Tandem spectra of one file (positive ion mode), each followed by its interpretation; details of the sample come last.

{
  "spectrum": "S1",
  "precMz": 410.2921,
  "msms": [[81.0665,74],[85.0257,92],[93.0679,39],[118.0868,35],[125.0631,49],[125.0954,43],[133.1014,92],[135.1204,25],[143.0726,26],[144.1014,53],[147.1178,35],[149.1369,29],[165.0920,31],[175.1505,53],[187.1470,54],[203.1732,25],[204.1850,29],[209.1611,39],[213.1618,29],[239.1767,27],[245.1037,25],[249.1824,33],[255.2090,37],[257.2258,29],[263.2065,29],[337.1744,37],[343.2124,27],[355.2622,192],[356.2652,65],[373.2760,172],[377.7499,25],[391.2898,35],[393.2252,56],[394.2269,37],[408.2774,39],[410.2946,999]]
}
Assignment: Low-mass fragments fit 165.0920 C10H13O2+, 147.1178 C11H15+, 133.1014 C10H13+, 118.0868 C5H12NO2+. tR 351 s.

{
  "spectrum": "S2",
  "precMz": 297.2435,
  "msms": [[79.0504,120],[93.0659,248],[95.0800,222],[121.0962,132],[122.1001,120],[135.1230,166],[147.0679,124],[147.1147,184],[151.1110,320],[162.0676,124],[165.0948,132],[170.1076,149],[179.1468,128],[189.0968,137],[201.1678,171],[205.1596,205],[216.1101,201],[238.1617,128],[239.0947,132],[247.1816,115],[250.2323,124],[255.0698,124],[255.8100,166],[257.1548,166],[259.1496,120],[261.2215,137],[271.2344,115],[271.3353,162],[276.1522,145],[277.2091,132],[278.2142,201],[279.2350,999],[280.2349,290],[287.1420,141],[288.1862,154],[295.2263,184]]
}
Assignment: Ion formula probably C18H33O3+. Much of the strong signal is not assigned to this ion. tR 358 s.

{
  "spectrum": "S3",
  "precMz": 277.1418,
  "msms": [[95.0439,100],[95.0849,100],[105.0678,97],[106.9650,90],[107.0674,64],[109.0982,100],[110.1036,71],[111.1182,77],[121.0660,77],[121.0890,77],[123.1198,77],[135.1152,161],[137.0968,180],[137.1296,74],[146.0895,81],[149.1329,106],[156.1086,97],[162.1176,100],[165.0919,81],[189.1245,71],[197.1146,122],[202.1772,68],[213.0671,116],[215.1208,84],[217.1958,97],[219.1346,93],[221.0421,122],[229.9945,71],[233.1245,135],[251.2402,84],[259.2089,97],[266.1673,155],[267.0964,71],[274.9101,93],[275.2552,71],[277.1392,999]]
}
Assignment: Ion formula probably C14H22NaO4+. tR 362 s.

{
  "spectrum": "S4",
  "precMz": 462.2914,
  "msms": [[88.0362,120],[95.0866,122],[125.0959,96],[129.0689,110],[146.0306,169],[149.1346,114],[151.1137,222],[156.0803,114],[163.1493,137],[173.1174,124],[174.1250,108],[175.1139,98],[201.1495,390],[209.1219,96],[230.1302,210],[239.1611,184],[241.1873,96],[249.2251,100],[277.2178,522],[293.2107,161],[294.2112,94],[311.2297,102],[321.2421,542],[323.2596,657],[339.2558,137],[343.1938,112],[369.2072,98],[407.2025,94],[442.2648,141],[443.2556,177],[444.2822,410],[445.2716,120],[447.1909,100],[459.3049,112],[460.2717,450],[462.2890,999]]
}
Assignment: Precursor loses H2O to 444.2822. Low-mass fragments fit 163.1493 C12H19+, 156.0803 C11H10N+, 95.0866 C7H11+. tR 360 s.

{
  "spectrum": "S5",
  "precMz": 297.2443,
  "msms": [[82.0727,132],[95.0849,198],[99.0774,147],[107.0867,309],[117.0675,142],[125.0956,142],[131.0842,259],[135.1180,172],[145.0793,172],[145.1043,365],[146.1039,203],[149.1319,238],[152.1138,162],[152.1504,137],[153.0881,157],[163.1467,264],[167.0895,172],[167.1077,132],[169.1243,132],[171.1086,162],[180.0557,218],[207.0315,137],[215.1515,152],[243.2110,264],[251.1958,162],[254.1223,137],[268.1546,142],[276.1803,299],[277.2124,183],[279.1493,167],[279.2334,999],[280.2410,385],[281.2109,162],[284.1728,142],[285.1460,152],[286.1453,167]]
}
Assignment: Ion formula probably C18H33O3+. Much of the strong signal is not assigned to this ion. tR 360 s.

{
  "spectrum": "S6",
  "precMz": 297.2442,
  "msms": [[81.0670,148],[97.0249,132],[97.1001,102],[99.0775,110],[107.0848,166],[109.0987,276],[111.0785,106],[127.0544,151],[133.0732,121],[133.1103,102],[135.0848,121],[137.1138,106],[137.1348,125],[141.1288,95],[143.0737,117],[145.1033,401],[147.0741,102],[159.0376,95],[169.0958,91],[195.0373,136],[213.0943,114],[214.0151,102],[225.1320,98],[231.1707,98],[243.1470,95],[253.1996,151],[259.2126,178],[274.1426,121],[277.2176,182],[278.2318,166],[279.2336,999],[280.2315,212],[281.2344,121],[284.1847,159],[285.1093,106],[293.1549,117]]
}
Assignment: Tentatively the lipid FA 18:2;O (C18H32O3, [M+H]+). Much of the strong signal is not assigned to this ion. tR 361 s.

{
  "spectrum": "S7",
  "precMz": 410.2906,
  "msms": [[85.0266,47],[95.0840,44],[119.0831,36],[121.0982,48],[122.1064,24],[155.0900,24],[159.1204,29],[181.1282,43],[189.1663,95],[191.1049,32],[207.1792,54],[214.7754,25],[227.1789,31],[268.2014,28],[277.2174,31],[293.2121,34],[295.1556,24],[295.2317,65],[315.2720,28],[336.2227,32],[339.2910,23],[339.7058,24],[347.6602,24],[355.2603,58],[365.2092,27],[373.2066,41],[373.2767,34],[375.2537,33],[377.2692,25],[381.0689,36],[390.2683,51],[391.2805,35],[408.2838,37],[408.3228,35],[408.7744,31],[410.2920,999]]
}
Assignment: Ion formula probably C23H40NO5+. tR 361 s.

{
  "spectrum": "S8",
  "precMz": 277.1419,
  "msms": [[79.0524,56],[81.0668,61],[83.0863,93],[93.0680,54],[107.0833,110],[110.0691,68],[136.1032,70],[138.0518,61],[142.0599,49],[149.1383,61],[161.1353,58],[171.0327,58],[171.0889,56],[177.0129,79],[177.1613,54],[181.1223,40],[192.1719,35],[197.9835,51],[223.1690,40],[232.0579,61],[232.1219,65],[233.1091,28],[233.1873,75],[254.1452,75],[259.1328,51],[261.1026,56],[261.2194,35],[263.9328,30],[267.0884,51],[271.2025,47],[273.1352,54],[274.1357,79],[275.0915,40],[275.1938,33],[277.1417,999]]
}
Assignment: Ion formula probably C14H22NaO4+. tR 361 s.

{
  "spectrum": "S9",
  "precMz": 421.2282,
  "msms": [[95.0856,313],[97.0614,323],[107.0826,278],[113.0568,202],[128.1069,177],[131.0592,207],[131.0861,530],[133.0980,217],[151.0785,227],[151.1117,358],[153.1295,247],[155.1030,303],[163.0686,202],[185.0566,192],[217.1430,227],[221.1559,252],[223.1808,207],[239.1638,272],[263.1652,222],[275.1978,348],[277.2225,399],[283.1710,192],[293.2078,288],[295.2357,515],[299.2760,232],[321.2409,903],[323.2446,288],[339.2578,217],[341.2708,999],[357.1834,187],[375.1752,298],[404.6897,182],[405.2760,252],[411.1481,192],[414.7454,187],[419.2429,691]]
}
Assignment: Precursor loses SO3 to 341.2708. Low-mass fragments fit 131.0861 C10H11+, 95.0856 C7H11+. tR 357 s.

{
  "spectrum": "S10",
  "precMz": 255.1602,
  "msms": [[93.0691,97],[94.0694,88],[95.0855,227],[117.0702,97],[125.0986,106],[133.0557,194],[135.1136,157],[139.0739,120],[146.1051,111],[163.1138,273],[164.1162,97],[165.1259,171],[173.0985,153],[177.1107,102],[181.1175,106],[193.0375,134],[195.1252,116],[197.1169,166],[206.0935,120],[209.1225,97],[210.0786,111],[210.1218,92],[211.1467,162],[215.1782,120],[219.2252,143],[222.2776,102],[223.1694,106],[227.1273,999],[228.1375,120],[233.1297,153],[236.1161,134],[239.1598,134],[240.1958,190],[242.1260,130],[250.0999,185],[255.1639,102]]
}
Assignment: Ion formula probably C14H23O4+. Much of the strong signal is not assigned to this ion. tR 361 s.

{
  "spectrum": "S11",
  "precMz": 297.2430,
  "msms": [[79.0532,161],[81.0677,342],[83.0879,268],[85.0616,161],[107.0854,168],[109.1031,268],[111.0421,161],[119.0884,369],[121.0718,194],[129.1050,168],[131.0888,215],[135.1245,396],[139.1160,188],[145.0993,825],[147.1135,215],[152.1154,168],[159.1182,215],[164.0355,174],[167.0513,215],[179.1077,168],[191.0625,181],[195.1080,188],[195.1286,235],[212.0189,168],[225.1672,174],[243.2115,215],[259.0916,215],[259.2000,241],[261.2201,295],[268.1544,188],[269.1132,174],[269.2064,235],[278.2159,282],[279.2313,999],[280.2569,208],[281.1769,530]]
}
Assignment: Ion formula C18H33O3+; adduct and structure open. Much of the strong signal is not assigned to this ion. tR 362 s.

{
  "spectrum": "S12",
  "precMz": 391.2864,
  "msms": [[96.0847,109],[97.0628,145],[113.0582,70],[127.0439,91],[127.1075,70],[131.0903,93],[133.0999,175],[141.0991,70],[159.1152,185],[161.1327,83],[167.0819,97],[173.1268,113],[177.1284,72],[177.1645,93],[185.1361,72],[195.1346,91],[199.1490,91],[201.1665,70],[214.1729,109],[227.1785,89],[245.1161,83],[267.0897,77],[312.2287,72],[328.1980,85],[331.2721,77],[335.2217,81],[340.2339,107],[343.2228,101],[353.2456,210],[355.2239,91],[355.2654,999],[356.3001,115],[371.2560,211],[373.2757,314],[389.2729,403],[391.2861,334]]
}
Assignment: Ion formula C24H39O4+; adduct and structure open. tR 361 s.

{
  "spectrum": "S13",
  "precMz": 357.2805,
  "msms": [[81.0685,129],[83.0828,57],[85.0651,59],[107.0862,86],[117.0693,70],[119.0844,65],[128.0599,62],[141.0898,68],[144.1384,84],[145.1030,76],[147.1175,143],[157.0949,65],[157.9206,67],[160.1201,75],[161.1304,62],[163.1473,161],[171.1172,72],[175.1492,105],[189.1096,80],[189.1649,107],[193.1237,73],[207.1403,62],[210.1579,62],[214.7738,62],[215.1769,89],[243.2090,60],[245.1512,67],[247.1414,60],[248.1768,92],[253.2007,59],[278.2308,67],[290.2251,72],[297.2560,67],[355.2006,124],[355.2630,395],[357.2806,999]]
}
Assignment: Ion formula probably C24H37O2+. tR 351 s.

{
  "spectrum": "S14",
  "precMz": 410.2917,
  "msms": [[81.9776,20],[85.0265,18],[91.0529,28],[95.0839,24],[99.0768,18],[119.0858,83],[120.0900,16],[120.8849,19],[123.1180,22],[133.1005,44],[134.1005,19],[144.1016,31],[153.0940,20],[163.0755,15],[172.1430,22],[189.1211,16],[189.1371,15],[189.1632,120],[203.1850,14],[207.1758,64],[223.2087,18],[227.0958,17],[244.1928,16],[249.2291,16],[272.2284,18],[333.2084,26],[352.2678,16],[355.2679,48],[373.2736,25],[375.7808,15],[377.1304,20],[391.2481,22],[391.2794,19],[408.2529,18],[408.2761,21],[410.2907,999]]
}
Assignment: Ion formula probably C23H40NO5+. tR 362 s.

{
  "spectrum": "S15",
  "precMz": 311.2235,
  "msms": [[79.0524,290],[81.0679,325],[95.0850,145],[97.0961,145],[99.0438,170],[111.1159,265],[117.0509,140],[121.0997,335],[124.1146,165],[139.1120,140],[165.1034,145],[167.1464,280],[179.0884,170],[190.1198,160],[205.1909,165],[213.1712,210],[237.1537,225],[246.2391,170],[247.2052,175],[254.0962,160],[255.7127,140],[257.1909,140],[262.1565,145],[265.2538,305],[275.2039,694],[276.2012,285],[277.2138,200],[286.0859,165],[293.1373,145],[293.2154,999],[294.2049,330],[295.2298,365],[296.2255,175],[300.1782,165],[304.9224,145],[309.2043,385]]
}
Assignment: Ion formula probably C18H31O4+. Much of the strong signal is not assigned to this ion. tR 353 s.

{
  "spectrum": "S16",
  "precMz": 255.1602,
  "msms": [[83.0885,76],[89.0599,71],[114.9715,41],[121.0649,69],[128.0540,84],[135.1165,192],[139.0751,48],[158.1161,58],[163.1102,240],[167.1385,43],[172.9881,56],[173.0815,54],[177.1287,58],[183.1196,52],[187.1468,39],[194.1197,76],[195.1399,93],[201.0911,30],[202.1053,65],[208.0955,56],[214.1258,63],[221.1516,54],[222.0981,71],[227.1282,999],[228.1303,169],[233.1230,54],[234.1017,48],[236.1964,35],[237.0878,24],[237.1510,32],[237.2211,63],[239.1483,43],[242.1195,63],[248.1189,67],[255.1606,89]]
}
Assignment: Ion formula probably C14H23O4+. tR 360 s.
Possible structures for C14H22O4 [M+H]+ (probability): COC(=O)C1CCC2CC(C(=O)OC)CCC2C1, p=0.10; CCOC(=O)CC1(C)CCC2C1C(=O)OC2(C)C, p=0.06; not listed, p=0.84
Peak assignments: 121.0649 C8H9O+ (loss of C6H14O3); 135.1165 C10H15+ (loss of C4H8O4); 139.0751 C8H11O2+ (loss of C6H12O2); 173.0815 C8H13O4+ (loss of C6H10); 227.1282 C12H19O4+ (loss of C2H4); 255.1606 C14H23O4+ precursor

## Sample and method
Source: Mus musculus
Instrument: maXis
Study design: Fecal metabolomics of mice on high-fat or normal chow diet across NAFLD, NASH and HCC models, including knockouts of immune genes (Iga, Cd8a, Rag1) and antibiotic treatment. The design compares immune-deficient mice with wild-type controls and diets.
Time: 11 months
Health: obese no IgA
Strain: C57Bl/6
Treatment: high-fat diet
Antibiotics: none
Material: feces
Method: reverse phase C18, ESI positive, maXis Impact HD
Extract: ethanol-water (9:1)
Genotype: Iga knockout
Study: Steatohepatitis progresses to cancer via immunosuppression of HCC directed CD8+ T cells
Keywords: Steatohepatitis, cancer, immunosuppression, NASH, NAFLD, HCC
